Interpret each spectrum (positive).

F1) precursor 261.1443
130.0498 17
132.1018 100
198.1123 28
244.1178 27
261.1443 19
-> Tentatively gamma-Glutamylleucine, CC(C)CC(NC(=O)CCC(N)C(=O)O)C(=O)O or a related isomer (C11H20N2O5, [M+H]+). Class: Carboxylic acids and derivatives. Elutes at 1.0 min.
Possible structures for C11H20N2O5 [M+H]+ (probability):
  gamma-Glutamylleucine, CC(C)CC(NC(=O)CCC(N)C(=O)O)C(=O)O, p=0.67
  gamma-Glu-Ile, CCC(C)C(NC(=O)CCC(N)C(=O)O)C(=O)O, p=0.09
  none of these, p=0.24
Fragment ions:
  130.0498 = C5H8NO3+
  132.1018 = C6H14NO2+
  198.1123 = C10H16NO3+
  244.1178 = C11H18NO5+
  261.1443 = C11H21N2O5+ (precursor)

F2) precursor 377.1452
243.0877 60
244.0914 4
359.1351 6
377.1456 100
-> Likely Riboflavin, Cc1cc2nc3c(=O)[nH]c(=O)nc-3n(CC(O)C(O)C(O)CO)c2cc1C (C17H20N4O6, [M+H]+). Class: Pteridines and derivatives. Elutes at 2.2 min.
Possible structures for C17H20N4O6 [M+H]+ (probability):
  Riboflavin, Cc1cc2nc3c(=O)[nH]c(=O)nc-3n(CC(O)C(O)C(O)CO)c2cc1C, p=0.90
  none of these, p=0.10
Fragment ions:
  359.1351 = C17H19N4O5+
  377.1456 = C17H21N4O6+ (precursor)

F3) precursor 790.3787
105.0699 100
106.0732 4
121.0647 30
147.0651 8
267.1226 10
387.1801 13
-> Ion formula probably C44H56NO12+. Another ion of the same compound would help confirm this. Elutes at 5.9 min.
Fragment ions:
  105.0699 = C8H9+
  121.0647 = C8H9O+
  147.0651 = C6H11O4+
  267.1226 = C14H19O5+
  387.1801 = C22H27O6+

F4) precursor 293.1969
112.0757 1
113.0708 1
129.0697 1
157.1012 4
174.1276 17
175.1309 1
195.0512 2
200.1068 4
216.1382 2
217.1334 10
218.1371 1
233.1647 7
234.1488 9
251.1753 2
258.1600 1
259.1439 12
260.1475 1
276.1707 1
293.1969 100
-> Ion formula probably C15H25N4O2+. Elutes at 1.9 min.
Fragment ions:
  112.0757 = C6H10NO+
  113.0708 = C5H9N2O+
  129.0697 = C10H9+
  157.1012 = C12H13+
  174.1276 = C12H16N+
  200.1068 = C13H14NO+
  216.1382 = C14H18NO+
  217.1334 = C13H17N2O+
  233.1647 = C14H21N2O+
  234.1488 = C14H20NO2+
  251.1753 = C14H23N2O2+
  258.1600 = C15H20N3O+
  276.1707 = C15H22N3O2+
  293.1969 = C15H25N4O2+ (precursor)

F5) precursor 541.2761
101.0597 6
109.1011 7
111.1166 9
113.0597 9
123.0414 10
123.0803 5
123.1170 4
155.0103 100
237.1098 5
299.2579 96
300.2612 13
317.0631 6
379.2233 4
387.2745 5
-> Small ions: 111.1166 C8H15+, 109.1011 C8H13+. Elutes at 6.8 min.

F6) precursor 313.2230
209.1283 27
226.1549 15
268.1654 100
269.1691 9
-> Ranked ion formulas (unconfirmed): C15H29N4O3+ (76% of fragment height). Top candidate: [M+H]+ of C15H28N4O3. Under C15H29N4O3+: fragment formulas: 268.1654 C13H22N3O3+, 226.1549 C11H20N3O2+, 209.1283 C11H17N2O2+. Precursor loses C2H7N to 268.1654. Elutes at 1.1 min.

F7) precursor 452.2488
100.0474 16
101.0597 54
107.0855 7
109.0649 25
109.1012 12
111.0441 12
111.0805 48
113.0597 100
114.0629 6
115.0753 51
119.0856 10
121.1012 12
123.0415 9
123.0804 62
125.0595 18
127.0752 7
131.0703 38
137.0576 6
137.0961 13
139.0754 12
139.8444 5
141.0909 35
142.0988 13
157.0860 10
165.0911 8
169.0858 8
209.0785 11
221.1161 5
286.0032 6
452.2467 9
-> Ion formula probably C20H38NO10+. Elutes at 6.5 min.
Fragment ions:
  101.0597 = C5H9O2+
  107.0855 = C8H11+
  109.0649 = C7H9O+
  109.1012 = C8H13+
  111.0441 = C6H7O2+
  111.0805 = C7H11O+
  113.0597 = C6H9O2+
  115.0753 = C6H11O2+
  119.0856 = C9H11+
  121.1012 = C9H13+
  125.0595 = C7H9O2+
  127.0752 = C7H11O2+
  131.0703 = C6H11O3+
  137.0961 = C9H13O+
  139.0754 = C8H11O2+
  141.0909 = C8H13O2+
  157.0860 = C8H13O3+
  165.0911 = C10H13O2+
  169.0858 = C9H13O3+
  221.1161 = C13H17O3+
  452.2467 = C20H38NO10+ (precursor)

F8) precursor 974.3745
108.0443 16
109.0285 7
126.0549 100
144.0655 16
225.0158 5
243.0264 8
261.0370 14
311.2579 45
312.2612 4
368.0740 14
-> Small ions: 144.0655 C6H10NO3+, 109.0285 C6H5O2+. Elutes at 6.5 min.

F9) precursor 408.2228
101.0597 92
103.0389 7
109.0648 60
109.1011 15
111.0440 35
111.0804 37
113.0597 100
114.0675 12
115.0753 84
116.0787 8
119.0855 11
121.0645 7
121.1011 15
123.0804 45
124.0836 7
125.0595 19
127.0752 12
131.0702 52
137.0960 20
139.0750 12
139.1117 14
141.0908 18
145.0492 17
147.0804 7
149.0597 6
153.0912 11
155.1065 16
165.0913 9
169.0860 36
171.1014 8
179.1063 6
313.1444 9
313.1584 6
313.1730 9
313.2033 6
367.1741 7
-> C18H34NO9+; most likely C18H30O9 as [M+NH4]+. No structure assigned. Elutes at 4.7 min.
Fragment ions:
  101.0597 = C5H9O2+
  103.0389 = C4H7O3+
  109.0648 = C7H9O+
  109.1011 = C8H13+
  111.0440 = C6H7O2+
  111.0804 = C7H11O+
  113.0597 = C6H9O2+
  115.0753 = C6H11O2+
  119.0855 = C9H11+
  121.0645 = C8H9O+
  121.1011 = C9H13+
  125.0595 = C7H9O2+
  127.0752 = C7H11O2+
  131.0702 = C6H11O3+
  137.0960 = C9H13O+
  139.0750 = C8H11O2+
  139.1117 = C9H15O+
  141.0908 = C8H13O2+
  145.0492 = C6H9O4+
  147.0804 = C10H11O+
  149.0597 = C9H9O2+
  153.0912 = C9H13O2+
  155.1065 = C9H15O2+
  165.0913 = C10H13O2+
  169.0860 = C9H13O3+
  171.1014 = C9H15O3+
  179.1063 = C11H15O2+

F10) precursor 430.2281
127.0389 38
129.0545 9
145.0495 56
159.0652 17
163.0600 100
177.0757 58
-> Ion formula probably C17H36NO11+. Elutes at 1.7 min.
Fragment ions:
  127.0389 = C6H7O3+
  129.0545 = C6H9O3+
  145.0495 = C6H9O4+
  159.0652 = C7H11O4+
  163.0600 = C6H11O5+
  177.0757 = C7H13O5+

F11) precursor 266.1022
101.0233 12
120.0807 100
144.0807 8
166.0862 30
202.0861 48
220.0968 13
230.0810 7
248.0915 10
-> Likely N-succinyl-phenylalanine, O=C(O)CCC(=O)NC(Cc1ccccc1)C(=O)O (C13H15NO5, [M+H]+). Class: Carboxylic acids and derivatives. Elutes at 2.7 min.
Possible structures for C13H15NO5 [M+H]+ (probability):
  N-succinyl-phenylalanine, O=C(O)CCC(=O)NC(Cc1ccccc1)C(=O)O, p=0.74
  none of these, p=0.26
Fragment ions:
  101.0233 = C4H5O3+ (piece *C(=O)CCC(=O)O)
  120.0807 = C8H10N+ phenylalanine immonium
  144.0807 = C10H10N+
  166.0862 = C9H12NO2+ (piece *NC(Cc1ccccc1)C(=O)O)
  202.0861 = C12H12NO2+
  220.0968 = C12H14NO3+
  230.0810 = C13H12NO3+
  248.0915 = C13H14NO4+

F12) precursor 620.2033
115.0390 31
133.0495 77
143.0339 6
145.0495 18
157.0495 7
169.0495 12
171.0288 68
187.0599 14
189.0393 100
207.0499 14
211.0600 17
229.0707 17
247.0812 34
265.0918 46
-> Tentatively Ribocitrin, O=C(O)CCC(CC(=O)O)(OC1OC(CO)C(OC2OC(CO)C(O)C2OC2OC(CO)C(O)C2O)C1O)C(=O)O or a related isomer (C22H34O19, [M+NH4]+). Elutes at 0.6 min.
Possible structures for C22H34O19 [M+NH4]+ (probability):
  Ribocitrin, O=C(O)CCC(CC(=O)O)(OC1OC(CO)C(OC2OC(CO)C(O)C2OC2OC(CO)C(O)C2O)C1O)C(=O)O, p=0.43
  O=C(O)CCC(CC(=O)O)(OC1OC(CO)C(OC2OC(CO)C(O)C2O)C1OC1OC(CO)C(O)C1O)C(=O)O, p=0.11
  none of these, p=0.46
Fragment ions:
  115.0390 = C5H7O3+
  133.0495 = C5H9O4+
  143.0339 = C6H7O4+
  145.0495 = C6H9O4+
  157.0495 = C7H9O4+
  169.0495 = C8H9O4+
  171.0288 = C7H7O5+
  187.0599 = C8H11O5+
  189.0393 = C7H9O6+
  207.0499 = C7H11O7+
  211.0600 = C10H11O5+
  229.0707 = C10H13O6+
  247.0812 = C10H15O7+
  265.0918 = C10H17O8+

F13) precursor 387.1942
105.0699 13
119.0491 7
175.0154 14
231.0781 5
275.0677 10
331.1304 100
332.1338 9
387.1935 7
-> Precursor loses C4H8 to 331.1304. Small ions: 105.0699 C8H9+. Elutes at 6.4 min.

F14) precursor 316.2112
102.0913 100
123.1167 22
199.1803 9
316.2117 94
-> C16H30NO5+; most likely C16H29NO5 as [M+H]+. No structure assigned. Elutes at 1.8 min.
Possible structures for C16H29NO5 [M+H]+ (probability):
  COC(=O)CCC(=O)OCCN1C(C)(C)CC(O)CC1(C)C, p=0.11
  CC1(C)CC(OC(=O)CCCC(=O)O)CC(C)(C)N1CCO (in silico), p=0.03
  COC(=O)CCC(=O)OC1CC(C)(C)N(CCO)C(C)(C)C1 (in silico), p=0.03
  none of these, p=0.83
Fragment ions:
  102.0913 = C5H12NO+
  123.1167 = C9H15+
  316.2117 = C16H30NO5+ (precursor)

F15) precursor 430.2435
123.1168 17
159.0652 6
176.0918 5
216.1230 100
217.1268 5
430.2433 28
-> Likely COC(=O)CCC(=O)OCCN1C(C)(C)CC(OC(=O)CCC(=O)OC)CC1(C)C (C21H35NO8, [M+H]+). Class: Carboxylic acids and derivatives. Elutes at 3.0 min.
Possible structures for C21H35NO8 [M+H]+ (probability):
  COC(=O)CCC(=O)OCCN1C(C)(C)CC(OC(=O)CCC(=O)OC)CC1(C)C, p=0.77
  none of these, p=0.23
Fragment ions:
  123.1168 = C9H15+
  159.0652 = C7H11O4+ (piece *CCOC(=O)CCC(=O)OC)
  176.0918 = C7H14NO4+
  216.1230 = C10H18NO4+
  430.2433 = C21H36NO8+ (precursor)

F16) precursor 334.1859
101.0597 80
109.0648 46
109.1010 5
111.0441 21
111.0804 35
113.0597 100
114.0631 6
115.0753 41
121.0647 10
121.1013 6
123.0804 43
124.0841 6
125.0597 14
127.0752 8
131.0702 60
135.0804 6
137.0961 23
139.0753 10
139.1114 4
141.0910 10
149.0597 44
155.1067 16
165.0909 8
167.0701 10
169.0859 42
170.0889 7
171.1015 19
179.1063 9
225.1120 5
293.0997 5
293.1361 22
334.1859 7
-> C15H28NO7+; most likely C15H24O7 as [M+NH4]+. No structure assigned. Elutes at 4.5 min.
Fragment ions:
  101.0597 = C5H9O2+
  109.0648 = C7H9O+
  109.1010 = C8H13+
  111.0441 = C6H7O2+
  111.0804 = C7H11O+
  113.0597 = C6H9O2+
  115.0753 = C6H11O2+
  121.0647 = C8H9O+
  121.1013 = C9H13+
  125.0597 = C7H9O2+
  127.0752 = C7H11O2+
  131.0702 = C6H11O3+
  135.0804 = C9H11O+
  137.0961 = C9H13O+
  139.0753 = C8H11O2+
  139.1114 = C9H15O+
  141.0910 = C8H13O2+
  149.0597 = C9H9O2+
  155.1067 = C9H15O2+
  165.0909 = C10H13O2+
  167.0701 = C9H11O3+
  169.0859 = C9H13O3+
  171.1015 = C9H15O3+
  179.1063 = C11H15O2+
  225.1120 = C12H17O4+
  334.1859 = C15H28NO7+ (precursor)

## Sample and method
Organism or sample type: Streptomyces sp.
Instrument: Q Exactive
Study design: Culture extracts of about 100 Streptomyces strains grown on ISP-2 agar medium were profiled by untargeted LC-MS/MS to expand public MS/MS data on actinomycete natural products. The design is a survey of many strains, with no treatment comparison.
Material: culture extract
Medium: ISP-2 agar
Method: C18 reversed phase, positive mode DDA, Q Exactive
Time: 14 days
Extract: methanol
Dataset: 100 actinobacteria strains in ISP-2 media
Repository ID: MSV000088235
